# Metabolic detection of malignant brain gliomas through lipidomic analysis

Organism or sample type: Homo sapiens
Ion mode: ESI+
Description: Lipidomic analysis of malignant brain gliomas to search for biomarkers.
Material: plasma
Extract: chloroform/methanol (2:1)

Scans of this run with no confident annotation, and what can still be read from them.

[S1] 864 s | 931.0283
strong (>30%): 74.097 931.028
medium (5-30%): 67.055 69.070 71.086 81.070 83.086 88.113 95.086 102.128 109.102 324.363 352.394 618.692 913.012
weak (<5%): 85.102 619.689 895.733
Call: Low-mass fragments fit 109.102 C8H13+, 102.128 C6H16N+, 95.086 C7H11+, 88.113 C5H14N+, 85.102 C6H13+, 83.086 C6H11+, 81.070 C6H9+, 74.097 C4H12N+, 71.086 C5H11+, 69.070 C5H9+, 67.055 C5H7+.

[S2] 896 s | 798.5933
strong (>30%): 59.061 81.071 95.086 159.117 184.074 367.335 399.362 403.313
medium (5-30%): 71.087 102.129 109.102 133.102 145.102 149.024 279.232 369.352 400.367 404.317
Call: Low-mass fragments fit 159.117 C12H15+, 145.102 C11H13+, 133.102 C10H13+, 109.102 C8H13+, 102.129 C6H16N+, 95.086 C7H11+, 81.071 C6H9+, 71.087 C5H11+, 59.061 C2H7N2+.

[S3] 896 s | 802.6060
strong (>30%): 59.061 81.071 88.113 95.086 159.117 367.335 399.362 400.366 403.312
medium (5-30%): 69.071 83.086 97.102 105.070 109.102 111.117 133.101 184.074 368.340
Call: Low-mass fragments fit 159.117 C12H15+, 133.101 C10H13+, 111.117 C8H15+, 109.102 C8H13+, 105.070 C8H9+, 97.102 C7H13+, 95.086 C7H11+, 88.113 C5H14N+, 83.086 C6H11+, 81.071 C6H9+, 69.071 C5H9+, 59.061 C2H7N2+.

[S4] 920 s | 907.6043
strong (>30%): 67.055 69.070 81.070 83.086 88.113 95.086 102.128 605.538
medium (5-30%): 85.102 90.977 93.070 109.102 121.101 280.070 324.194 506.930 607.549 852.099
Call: Low-mass fragments fit 109.102 C8H13+, 102.128 C6H16N+, 95.086 C7H11+, 93.070 C7H9+, 88.113 C5H14N+, 85.102 C6H13+, 83.086 C6H11+, 81.070 C6H9+, 69.070 C5H9+, 67.055 C5H7+.

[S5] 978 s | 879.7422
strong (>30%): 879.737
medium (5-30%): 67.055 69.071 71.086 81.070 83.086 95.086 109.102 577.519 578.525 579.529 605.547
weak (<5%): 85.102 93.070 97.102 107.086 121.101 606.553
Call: Ion formula probably C55H100NaO6+.
Peak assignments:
  67.055 C5H7+
  69.071 C5H9+
  71.086 C5H11+
  81.070 C6H9+
  83.086 C6H11+
  85.102 C6H13+
  93.070 C7H9+
  95.086 C7H11+
  97.102 C7H13+
  107.086 C8H11+
  109.102 C8H13+
  121.101 C9H13+
  605.547 C37H74NaO4+
  879.737 precursor

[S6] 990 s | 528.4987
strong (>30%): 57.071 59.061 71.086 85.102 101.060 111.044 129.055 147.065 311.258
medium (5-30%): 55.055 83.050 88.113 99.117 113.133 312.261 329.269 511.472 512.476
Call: C32H66NO4+; most likely C32H62O4 as [M+NH4]+. No structure assigned. Likely class: Fatty Acyls.
Peak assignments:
  55.055 C4H7+
  57.071 C4H9+
  71.086 C5H11+
  83.050 C5H7O+
  85.102 C6H13+
  99.117 C7H15+
  101.060 C5H9O2+
  111.044 C6H7O2+
  113.133 C8H17+
  129.055 C6H9O3+
  147.065 C6H11O4+
  329.269 C19H37O4+ (loss of C13H29N)
  511.472 C32H63O4+ (loss of NH3)
Chance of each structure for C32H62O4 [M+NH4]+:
  bis(11-methyldodecyl) hexanedioate, CC(C)CCCCCCCCCCOC(=O)CCCCC(=O)OCCCCCCCCCCC(C)C, p=16%
  ditridecyl hexanedioate, CCCCCCCCCCCCCOC(=O)CCCCC(=O)OCCCCCCCCCCCCC, p=12%
  other, p=72%
